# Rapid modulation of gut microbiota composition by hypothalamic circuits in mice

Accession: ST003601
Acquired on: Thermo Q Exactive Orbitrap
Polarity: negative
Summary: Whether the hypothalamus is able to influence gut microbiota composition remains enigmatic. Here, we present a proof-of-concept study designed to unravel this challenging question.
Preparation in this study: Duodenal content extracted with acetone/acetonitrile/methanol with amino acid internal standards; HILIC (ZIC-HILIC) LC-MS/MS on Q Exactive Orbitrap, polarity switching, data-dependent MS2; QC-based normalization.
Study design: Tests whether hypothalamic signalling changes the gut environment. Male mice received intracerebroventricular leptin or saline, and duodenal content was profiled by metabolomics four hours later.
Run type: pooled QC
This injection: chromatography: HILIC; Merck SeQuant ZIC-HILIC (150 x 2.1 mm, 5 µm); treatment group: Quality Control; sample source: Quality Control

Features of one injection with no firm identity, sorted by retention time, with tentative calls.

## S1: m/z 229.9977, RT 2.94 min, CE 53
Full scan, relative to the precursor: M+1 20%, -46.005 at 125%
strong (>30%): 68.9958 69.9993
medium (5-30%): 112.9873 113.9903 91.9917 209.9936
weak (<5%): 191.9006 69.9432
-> Ion formula probably C4H3F6O4-. The selected precursor is its M+1 isotope peak. Confidence 0.75.

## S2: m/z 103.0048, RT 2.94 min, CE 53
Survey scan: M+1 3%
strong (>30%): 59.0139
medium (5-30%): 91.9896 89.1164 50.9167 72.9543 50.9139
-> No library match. No confident formula. Precursor loses CO2 to 59.0139. By mass alone: 59.0139 C2H3O2-.

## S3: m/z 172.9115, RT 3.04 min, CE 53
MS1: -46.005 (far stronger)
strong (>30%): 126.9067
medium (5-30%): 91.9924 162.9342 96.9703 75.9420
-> Likely inorganic or metal-containing ion. Confidence 0.65.

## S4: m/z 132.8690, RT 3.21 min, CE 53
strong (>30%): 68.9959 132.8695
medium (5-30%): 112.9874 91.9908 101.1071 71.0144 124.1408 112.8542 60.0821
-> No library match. No confident formula. The spectrum may be mixed.

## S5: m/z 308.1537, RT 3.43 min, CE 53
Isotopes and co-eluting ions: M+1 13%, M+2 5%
strong (>30%): 80.9655 [HO3S-]
medium (5-30%): 91.9898 77.0922 241.8986 120.9394 72.0166
-> Ion C13H26NO5S-, likely [M-H]- of C13H27NO5S; structure open. A better scan would help confirm this. Confidence 0.91.

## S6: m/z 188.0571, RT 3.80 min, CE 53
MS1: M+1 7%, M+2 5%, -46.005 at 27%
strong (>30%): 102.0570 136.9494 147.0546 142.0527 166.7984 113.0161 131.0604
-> Ion formula probably C7H10NO5-. A better scan would help confirm this. Much of the strong signal is not assigned to this ion.

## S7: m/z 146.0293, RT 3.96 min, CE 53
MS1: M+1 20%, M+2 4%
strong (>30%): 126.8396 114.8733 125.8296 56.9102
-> Likely inorganic or metal-containing ion. Confidence 0.65.

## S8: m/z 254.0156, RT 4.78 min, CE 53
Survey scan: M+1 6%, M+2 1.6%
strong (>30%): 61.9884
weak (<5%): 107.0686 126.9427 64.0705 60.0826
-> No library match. Candidate ion formulas, none certain: C7H12NO5S2- (score 0.10, explains 62%).

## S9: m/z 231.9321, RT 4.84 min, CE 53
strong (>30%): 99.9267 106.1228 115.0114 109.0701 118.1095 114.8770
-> Likely inorganic or metal-containing ion. A better scan would help confirm this. Confidence 0.78.

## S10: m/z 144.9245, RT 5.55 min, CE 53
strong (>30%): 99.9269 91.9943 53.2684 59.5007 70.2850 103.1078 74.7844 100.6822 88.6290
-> Likely inorganic or metal-containing ion. A better scan would help confirm this. Confidence 0.78. The spectrum may be mixed.

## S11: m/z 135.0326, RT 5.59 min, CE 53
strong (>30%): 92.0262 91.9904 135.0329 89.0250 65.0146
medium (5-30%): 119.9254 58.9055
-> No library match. No confident formula. Precursor loses HNCO to 92.0262. The spectrum may be mixed.

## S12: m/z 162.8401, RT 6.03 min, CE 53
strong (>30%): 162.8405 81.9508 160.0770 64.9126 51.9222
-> Likely inorganic or metal-containing ion. Confidence 0.65.

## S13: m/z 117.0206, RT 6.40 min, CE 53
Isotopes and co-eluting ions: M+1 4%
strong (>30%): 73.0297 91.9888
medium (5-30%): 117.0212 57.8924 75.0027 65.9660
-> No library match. No confident formula. Precursor loses CO2 to 73.0297. By mass alone: 73.0297 C3H5O2-.

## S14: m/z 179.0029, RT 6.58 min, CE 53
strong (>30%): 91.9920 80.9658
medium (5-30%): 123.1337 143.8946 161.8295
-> Likely inorganic or metal-containing ion. A better scan would help confirm this. Confidence 0.78.

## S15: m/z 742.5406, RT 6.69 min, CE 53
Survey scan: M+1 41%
strong (>30%): 78.9594 [O3P-] 91.9925 742.5423 [C41H77NO8P- precursor]
medium (5-30%): 274.9711 231.1808 221.9720 194.0116 385.6623 279.2338 [C18H31O2-] 461.1577 658.2683 257.0519
-> Ion formula probably C41H77NO8P-. A better scan would help confirm this. Confidence 0.76.

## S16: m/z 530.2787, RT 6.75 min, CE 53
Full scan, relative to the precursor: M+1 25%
strong (>30%): 79.9577 530.2806 [C26H44NO8S- precursor] 91.9899
medium (5-30%): 135.0413 439.2884 [C25H43O4S- (CHNO4 lost)] 341.2339 [C19H33O5-] 80.9660 [HO3S-] 239.0929 [C12H15O5-] 86.0498
-> Ion C26H44NO8S-, likely [M-H]- of C26H45NO8S; structure open. A better scan would help confirm this. Confidence 0.77.

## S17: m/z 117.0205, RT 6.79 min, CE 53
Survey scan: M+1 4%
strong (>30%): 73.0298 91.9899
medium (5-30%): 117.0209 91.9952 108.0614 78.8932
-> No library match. No confident formula. Precursor loses CO2 to 73.0298. By mass alone: 73.0298 C3H5O2-.

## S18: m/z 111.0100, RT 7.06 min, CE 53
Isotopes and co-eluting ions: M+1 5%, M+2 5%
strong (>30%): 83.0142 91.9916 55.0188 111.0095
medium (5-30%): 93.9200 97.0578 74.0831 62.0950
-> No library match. No confident formula. Precursor loses CO to 83.0142. By mass alone: 83.0142 C4H3O2-, 55.0188 C3H3O-.

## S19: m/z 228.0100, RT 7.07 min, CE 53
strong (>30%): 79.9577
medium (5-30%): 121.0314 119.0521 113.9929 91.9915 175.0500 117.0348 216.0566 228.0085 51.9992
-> Likely multiply charged ion. This ion alone may not settle the call. Confidence 0.90. The spectrum may be mixed.
